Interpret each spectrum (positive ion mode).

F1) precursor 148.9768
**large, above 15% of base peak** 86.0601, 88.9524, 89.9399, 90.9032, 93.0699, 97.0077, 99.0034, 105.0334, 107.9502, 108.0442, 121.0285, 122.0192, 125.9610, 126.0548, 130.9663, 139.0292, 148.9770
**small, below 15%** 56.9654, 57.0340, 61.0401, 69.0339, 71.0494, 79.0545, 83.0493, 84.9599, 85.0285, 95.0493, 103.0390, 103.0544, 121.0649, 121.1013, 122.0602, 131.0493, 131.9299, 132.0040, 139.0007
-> Precursor loses H2O to 130.9663. Retention time: 66 s.

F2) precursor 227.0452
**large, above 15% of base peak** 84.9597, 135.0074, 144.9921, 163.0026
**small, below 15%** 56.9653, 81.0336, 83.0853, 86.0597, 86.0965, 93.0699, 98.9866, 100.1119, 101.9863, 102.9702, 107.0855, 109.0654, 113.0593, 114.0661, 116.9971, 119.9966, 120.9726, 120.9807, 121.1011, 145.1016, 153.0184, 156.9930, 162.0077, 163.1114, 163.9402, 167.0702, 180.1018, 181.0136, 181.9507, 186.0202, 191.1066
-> Not annotated. Retention time: 171 s.

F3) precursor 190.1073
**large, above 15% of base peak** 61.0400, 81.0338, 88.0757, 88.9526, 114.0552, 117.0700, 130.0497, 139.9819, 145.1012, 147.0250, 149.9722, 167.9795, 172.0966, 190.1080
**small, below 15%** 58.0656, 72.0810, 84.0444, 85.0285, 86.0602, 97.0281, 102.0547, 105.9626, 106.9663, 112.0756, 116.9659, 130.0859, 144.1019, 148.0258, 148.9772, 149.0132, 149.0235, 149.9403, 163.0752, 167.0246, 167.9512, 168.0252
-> Ion formula C8H16NO4+; adduct and structure open. Retention time: 138 s.

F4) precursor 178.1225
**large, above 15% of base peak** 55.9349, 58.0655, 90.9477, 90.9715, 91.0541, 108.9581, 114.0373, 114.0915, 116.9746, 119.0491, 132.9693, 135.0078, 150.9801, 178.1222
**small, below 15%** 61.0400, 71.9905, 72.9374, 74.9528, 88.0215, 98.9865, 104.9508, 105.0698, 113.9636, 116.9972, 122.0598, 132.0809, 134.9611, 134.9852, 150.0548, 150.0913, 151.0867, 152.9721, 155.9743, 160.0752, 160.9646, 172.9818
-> Best ion formula, uncertain: C11H16NO+. Some main peaks are unassigned, so the spectrum may be mixed. Retention time: 171 s.

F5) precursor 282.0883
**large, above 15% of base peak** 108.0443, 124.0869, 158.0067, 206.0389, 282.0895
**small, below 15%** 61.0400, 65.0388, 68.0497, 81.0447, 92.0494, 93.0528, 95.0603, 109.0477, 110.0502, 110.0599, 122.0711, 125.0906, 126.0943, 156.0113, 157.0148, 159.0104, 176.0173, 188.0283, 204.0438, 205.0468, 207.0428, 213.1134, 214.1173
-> Fragments with one fitting formula: 124.0869 C6H10N3+, 108.0443 C6H6NO+, 92.0494 C6H6N+. Retention time: 136 s.

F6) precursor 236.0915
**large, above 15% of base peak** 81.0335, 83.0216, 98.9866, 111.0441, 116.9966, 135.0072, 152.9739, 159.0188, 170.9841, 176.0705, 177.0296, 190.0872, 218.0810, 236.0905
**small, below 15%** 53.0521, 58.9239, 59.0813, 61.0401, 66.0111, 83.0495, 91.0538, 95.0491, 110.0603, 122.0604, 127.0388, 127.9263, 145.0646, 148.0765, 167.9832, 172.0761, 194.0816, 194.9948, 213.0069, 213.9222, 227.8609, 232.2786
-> Probably not a sample metabolite as such: calcium adduct ion, CaC6H18N3O4+. Retention time: 90 s.

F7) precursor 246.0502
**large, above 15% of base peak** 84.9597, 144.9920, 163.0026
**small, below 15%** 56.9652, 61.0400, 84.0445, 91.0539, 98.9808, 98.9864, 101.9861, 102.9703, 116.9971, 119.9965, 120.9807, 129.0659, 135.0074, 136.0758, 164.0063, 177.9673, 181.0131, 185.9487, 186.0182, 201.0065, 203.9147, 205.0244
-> Tentative formulas, best first: C11H8N3O4+ (42% of fragment height). Retention time: 165 s.

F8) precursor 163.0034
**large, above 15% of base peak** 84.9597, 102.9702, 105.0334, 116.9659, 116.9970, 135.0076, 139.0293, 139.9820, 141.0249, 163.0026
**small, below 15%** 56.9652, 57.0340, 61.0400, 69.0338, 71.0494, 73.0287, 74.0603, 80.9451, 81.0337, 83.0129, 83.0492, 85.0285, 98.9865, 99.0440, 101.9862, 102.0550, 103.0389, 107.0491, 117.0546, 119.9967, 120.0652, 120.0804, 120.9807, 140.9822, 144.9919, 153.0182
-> Probably not a sample metabolite as such: calcium adduct ion, CaC3H6N3ONa+. Retention time: 5 s.

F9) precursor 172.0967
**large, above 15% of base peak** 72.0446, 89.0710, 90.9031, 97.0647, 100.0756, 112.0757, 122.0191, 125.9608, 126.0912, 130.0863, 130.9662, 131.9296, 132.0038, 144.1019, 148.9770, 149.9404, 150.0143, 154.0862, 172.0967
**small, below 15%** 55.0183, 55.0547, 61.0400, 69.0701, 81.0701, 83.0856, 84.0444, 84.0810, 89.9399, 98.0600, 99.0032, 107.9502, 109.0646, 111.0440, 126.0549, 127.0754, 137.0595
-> Ion formula C8H14NO3+; adduct and structure open. Some main peaks are unassigned, so the spectrum may be mixed. Retention time: 186 s.

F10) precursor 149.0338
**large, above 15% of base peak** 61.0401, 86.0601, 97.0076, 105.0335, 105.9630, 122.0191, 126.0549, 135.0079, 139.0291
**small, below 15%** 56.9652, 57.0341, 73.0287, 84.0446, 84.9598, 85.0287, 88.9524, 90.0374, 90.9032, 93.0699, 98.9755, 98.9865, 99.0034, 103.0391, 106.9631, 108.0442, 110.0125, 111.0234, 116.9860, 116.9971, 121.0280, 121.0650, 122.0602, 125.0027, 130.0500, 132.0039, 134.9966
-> Fragments with one fitting formula: 103.0391 C4H7O3+, 86.0601 C4H8NO+, 84.0446 C4H6NO+, 73.0287 C3H5O2+, 57.0341 C3H5O+. Retention time: 18 s.

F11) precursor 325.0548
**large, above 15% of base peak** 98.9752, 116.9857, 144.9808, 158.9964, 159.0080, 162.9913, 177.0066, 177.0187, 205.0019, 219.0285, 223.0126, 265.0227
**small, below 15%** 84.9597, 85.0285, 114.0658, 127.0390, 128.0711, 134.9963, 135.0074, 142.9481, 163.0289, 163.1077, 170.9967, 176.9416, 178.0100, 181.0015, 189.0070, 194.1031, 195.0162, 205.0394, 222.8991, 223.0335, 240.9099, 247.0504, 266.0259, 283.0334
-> Fragments with one fitting formula: 85.0285 C4H5O2+. Retention time: 16 s.

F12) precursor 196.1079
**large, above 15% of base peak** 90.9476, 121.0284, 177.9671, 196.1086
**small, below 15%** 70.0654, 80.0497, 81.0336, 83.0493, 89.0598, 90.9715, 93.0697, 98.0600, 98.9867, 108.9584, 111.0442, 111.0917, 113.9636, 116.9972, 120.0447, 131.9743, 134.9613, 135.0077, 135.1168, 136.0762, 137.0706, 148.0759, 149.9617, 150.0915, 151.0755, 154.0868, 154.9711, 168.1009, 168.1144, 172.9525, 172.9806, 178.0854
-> Best ion formula, uncertain: C9H14N3O2+. Retention time: 38 s.
Assigned peaks: 196.1086 C9H14N3O2+ precursor | 154.0868 C8H12NO2+ (CH2N2 lost) | 137.0706 C7H9N2O+ (C2H5NO lost) | 136.0762 C8H10NO+ (CH4N2O lost) | 121.0284 C7H5O2+ (C2H9N3 lost) | 120.0447 C7H6NO+ (C2H8N2O lost) | 111.0917 C6H11N2+ (C3H3NO2 lost) | 111.0442 C6H7O2+ (C3H7N3 lost) | 98.0600 C5H8NO+ (C4H6N2O lost) | 83.0493 C5H7O+ | 81.0336 C5H5O+ | 80.0497 C5H6N+ | 70.0654 C4H8N+

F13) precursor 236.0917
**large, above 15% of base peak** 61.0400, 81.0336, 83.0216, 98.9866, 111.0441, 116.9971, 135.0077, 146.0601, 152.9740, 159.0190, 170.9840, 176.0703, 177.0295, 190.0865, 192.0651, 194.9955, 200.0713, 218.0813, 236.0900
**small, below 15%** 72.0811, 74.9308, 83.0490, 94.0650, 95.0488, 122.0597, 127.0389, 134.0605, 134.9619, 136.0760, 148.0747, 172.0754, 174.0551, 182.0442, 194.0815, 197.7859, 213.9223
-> Probably not a sample metabolite as such: calcium adduct ion, CaC6H18N3O4+. Retention time: 27 s.

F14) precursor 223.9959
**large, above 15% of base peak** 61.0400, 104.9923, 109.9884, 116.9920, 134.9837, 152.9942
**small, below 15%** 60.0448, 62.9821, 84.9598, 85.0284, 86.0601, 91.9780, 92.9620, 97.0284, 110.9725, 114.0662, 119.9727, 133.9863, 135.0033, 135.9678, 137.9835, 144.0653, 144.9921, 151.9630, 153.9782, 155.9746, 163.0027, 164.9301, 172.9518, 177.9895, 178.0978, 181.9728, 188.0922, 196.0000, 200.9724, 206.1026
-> No confident match or formula. Retention time: 15 s.

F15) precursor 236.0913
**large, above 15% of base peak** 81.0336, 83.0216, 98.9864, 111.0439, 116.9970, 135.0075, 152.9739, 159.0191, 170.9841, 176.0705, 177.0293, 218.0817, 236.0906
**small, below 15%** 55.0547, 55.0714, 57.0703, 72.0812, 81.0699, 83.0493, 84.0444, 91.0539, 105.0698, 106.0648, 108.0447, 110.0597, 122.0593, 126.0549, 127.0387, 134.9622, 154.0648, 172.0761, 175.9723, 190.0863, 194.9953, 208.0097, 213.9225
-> Probably not a sample metabolite as such: calcium adduct ion, CaC6H18N3O4+. Retention time: 60 s.

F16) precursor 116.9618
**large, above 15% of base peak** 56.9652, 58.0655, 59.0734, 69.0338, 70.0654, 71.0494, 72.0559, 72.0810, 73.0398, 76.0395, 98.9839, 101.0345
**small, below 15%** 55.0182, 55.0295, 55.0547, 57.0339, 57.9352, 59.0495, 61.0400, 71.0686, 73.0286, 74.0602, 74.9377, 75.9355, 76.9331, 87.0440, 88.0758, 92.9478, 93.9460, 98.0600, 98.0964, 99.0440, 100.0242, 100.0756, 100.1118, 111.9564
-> Unknown. Retention time: 15 s.

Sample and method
MS platform: Q Exactive
Study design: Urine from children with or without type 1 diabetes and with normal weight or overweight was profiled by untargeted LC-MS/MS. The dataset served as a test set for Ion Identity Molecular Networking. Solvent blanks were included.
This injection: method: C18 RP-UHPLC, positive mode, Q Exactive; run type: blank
Dataset: IIN - Seed Urine Data
